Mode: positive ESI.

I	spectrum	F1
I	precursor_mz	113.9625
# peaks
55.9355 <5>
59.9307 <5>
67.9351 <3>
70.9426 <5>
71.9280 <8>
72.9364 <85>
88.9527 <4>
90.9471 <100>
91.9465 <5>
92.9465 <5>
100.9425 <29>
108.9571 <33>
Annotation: Likely inorganic or metal-containing ion. Retention 12.3 min.

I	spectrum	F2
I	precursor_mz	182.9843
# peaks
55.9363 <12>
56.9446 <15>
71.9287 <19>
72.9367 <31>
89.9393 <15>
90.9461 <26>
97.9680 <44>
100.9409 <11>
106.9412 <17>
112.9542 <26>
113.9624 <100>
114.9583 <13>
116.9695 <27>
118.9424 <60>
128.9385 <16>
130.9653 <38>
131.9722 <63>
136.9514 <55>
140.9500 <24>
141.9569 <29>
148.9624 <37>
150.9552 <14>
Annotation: Likely inorganic or metal-containing ion. Retention 12.4 min.

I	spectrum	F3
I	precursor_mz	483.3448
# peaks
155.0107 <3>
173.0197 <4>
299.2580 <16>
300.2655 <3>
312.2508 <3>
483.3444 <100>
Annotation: Composition C29H48NaO4+; not identified further. This ion alone may not settle the call. Retention 5.9 min.

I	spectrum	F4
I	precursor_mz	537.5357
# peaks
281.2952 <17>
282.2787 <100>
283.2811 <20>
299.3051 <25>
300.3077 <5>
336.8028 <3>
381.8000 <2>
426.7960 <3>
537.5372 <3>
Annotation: Tentatively N-[2-(hexadecanoylamino)ethyl]hexadecanamide, CCCCCCCCCCCCCCCC(=O)NCCNC(=O)CCCCCCCCCCCCCCC or a related isomer (C34H68N2O2, [M+H]+). Retention 11.4 min.
Structure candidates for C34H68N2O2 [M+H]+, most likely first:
- N-[2-(hexadecanoylamino)ethyl]hexadecanamide, CCCCCCCCCCCCCCCC(=O)NCCNC(=O)CCCCCCCCCCCCCCC 66%
- not listed 34%
Annotated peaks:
- 537.5372 = C34H69N2O2+ precursor
- 299.3051 = C18H39N2O+
- 282.2787 = C18H36NO+

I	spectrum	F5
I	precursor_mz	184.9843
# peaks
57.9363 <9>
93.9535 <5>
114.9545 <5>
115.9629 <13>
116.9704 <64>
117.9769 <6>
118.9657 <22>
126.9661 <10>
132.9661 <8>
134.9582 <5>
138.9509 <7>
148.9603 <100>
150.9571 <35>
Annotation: Likely inorganic or metal-containing ion. Retention 11.7 min.

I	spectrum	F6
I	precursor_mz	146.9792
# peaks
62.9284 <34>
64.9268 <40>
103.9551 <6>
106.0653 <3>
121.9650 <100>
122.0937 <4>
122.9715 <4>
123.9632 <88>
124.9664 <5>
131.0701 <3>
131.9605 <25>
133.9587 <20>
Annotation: Likely inorganic or metal-containing ion. Retention 12.2 min.

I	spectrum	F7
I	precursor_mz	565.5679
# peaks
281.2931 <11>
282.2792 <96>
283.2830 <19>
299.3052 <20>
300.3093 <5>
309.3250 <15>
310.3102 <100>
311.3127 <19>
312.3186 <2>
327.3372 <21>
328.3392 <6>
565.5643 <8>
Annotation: Ion formula probably C36H73N2O2+. This spectrum alone may not be enough to confirm it. Retention 9.7 min.

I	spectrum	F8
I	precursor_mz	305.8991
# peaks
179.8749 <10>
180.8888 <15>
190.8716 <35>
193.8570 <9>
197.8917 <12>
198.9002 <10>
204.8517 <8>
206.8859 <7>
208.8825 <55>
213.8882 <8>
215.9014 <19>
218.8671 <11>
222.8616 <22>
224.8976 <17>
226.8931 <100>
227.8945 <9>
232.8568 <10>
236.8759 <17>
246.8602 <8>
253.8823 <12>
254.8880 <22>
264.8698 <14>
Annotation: Likely inorganic or metal-containing ion. Retention 12.3 min.

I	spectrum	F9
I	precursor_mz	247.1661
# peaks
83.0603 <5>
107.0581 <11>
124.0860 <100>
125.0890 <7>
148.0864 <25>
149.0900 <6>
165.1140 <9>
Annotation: Ion formula probably C12H19N6+. Retention 12.1 min.
Annotated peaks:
- 148.0864 = C8H10N3+ loss of C4H9N3
- 124.0860 = C6H10N3+ loss of C6H9N3
- 83.0603 = C4H7N2+ loss of C8H12N4

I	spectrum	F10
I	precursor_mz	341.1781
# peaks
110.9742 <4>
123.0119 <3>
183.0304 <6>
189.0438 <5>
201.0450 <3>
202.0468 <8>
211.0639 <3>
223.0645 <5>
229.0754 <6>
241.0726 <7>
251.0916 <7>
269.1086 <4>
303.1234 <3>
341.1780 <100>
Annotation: Likely siloxane background ion. A better scan would help confirm this. Retention 7.6 min.

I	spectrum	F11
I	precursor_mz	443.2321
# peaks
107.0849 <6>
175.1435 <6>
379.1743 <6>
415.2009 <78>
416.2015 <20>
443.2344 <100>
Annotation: Ranked ion formulas (unconfirmed): C28H31N2O3+ (score 0.23, explains 67%). Small ions: 107.0849 C8H11+. Retention 5.9 min.

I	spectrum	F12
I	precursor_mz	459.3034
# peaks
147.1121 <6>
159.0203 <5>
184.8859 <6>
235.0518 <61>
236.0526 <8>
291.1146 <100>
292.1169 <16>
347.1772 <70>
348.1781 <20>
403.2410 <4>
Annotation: Ranked ion formulas (unconfirmed): C27H43N2O2S+ (score 0.08, explains 72%). Small ions: 147.1121 C6H15N2O2+. Retention 9.4 min.

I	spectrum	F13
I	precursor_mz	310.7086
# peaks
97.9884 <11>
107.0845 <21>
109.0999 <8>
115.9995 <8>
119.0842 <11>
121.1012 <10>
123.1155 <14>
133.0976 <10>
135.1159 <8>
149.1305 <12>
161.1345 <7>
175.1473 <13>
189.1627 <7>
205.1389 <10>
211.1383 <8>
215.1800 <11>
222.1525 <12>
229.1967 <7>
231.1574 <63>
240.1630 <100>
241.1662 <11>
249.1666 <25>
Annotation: Small ions: 109.0999 C8H13+, 107.0845 C8H11+. Retention 7.3 min.

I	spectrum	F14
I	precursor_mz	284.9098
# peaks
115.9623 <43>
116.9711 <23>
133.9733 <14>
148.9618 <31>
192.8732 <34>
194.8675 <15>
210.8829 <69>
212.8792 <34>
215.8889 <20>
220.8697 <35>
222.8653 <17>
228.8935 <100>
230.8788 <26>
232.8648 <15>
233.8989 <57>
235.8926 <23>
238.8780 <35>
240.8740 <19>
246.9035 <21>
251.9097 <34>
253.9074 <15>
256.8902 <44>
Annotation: Likely inorganic or metal-containing ion. Retention 10.4 min.

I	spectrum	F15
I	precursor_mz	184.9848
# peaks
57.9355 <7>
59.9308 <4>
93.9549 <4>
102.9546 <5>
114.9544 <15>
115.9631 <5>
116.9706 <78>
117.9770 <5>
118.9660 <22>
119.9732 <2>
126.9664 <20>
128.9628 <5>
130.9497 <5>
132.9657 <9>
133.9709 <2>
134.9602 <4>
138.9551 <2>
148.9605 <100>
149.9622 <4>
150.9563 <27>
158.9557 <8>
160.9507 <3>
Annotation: Likely inorganic or metal-containing ion. Retention 12.2 min.

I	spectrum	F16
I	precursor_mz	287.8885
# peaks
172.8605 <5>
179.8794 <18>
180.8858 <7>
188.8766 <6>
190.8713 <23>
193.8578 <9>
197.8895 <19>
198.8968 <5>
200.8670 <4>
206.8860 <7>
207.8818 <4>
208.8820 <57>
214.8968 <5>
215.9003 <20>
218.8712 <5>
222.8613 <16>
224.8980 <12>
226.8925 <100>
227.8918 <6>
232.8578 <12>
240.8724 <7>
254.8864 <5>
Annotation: Likely inorganic or metal-containing ion. Retention 12.3 min.

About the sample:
Organism: Mus musculus
Mass spectrometer: maXis
Study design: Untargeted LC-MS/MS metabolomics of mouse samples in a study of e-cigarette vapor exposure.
Preparation in this study: Standard methanol extraction; Bruker maXis Impact, C18 reversed-phase UHPLC, positive-mode LC-MS/MS, 12 min gradient, 5 uL injection.
Method: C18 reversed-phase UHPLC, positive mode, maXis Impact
Extract: methanol
Study: SEED - - E-cig
